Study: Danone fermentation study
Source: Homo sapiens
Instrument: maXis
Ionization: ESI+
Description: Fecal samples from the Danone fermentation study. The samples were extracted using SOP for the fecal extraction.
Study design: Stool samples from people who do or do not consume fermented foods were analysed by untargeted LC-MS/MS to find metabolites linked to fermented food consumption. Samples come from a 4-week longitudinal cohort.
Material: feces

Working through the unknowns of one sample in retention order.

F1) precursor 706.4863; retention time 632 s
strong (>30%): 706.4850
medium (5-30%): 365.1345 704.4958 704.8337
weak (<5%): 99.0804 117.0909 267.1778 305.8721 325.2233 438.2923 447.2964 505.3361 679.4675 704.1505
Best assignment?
Unassigned.

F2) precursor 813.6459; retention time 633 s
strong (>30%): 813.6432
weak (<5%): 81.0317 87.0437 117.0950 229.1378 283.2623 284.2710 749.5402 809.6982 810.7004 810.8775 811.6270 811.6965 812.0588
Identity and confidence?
Low-mass fragments fit 87.0437 C4H7O2+.

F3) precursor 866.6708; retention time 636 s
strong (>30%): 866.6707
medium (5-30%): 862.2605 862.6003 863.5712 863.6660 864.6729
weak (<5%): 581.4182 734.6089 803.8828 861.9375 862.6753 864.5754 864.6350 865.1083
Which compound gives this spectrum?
Best ion formula, uncertain: C48H93NNaO10+. This ion alone may not settle the call.

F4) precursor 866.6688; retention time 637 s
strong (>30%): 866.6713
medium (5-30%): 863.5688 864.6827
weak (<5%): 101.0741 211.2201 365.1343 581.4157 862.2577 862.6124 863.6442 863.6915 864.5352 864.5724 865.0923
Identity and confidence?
Best ion formula, uncertain: C48H93NNaO10+. This ion alone may not settle the call.

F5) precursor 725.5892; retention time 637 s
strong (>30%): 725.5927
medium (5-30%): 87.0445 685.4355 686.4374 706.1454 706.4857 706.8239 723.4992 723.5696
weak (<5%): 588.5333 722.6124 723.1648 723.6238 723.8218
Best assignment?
Low-mass fragments fit 87.0445 C4H7O2+.

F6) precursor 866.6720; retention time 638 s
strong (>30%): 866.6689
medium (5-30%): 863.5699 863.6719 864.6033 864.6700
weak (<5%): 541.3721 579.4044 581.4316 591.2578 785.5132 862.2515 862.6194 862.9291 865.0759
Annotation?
Best ion formula, uncertain: C48H93NNaO10+. This ion alone may not settle the call.

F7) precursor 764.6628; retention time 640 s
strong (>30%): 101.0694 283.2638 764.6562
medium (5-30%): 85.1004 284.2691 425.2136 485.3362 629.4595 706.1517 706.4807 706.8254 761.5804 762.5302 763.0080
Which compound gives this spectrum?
[M+NH4]+ of C43H86O9; a weak lead is CCCCCCCCCCCCCCCC(=O)OCCOCCOCCOCCOCCOCCOCCOCCCCCCCCCCCCC or something close to it.

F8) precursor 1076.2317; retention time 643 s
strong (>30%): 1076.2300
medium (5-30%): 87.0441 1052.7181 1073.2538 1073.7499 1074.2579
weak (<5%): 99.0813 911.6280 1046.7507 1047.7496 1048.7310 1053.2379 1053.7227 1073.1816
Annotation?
Low-mass fragments fit 99.0813 C6H11O+, 87.0441 C4H7O2+.

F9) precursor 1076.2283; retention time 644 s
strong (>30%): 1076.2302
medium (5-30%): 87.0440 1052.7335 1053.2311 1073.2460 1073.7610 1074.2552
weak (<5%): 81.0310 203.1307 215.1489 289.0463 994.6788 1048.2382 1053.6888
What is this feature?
Losses from the precursor: CO to 1048.2382. Low-mass fragments fit 87.0440 C4H7O2+.

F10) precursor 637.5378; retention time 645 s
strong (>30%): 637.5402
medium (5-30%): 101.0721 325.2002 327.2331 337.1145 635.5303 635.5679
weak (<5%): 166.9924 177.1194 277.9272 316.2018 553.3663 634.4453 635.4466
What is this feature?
Reads as inorganic or metal-containing ion. This scan alone may not settle the call. Confidence 0.78.

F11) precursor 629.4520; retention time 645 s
strong (>30%): 233.0768 [C8H13N2O6+] 629.4522 [precursor]
medium (5-30%): 627.1020
weak (<5%): 79.0490 97.1016 [C7H13+] 110.1009 121.0993 161.1320 [C12H17+] 235.1662 [C10H23N2O4+] 257.2341 559.5182 626.4464 627.4500 627.4855
Which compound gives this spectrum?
Best ion formula, uncertain: C37H61N2O6+. This scan alone may not settle the call. Confidence 0.77.

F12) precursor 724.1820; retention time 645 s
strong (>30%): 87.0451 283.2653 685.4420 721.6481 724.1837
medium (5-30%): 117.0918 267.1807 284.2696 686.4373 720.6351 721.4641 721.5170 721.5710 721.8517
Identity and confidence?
Low-mass fragments fit 117.0918 C6H13O2+, 87.0451 C4H7O2+.

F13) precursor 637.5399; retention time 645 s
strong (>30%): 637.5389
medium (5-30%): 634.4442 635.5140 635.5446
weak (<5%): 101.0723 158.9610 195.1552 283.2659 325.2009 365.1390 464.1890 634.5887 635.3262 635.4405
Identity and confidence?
Reads as inorganic or metal-containing ion. This scan alone may not settle the call. Confidence 0.77.

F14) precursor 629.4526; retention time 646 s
strong (>30%): 233.0761 [C8H13N2O6+] 629.4565 [precursor]
medium (5-30%): 99.0811 [C6H11O+] 145.1095 234.0882 281.1433 283.2569 397.3799 [C24H49N2O2+] 627.5194
weak (<5%): 81.0304 162.9947 178.1232 [C11H16NO+] 287.1538 [C20H19N2+] 585.4018
Best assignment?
Best ion formula, uncertain: C37H61N2O6+. This scan alone may not settle the call. Confidence 0.78.

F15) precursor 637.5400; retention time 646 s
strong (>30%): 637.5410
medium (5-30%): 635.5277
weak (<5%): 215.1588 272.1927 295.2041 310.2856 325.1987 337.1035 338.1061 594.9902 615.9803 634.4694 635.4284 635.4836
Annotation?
Reads as inorganic or metal-containing ion. This scan alone may not settle the call. Confidence 0.73.
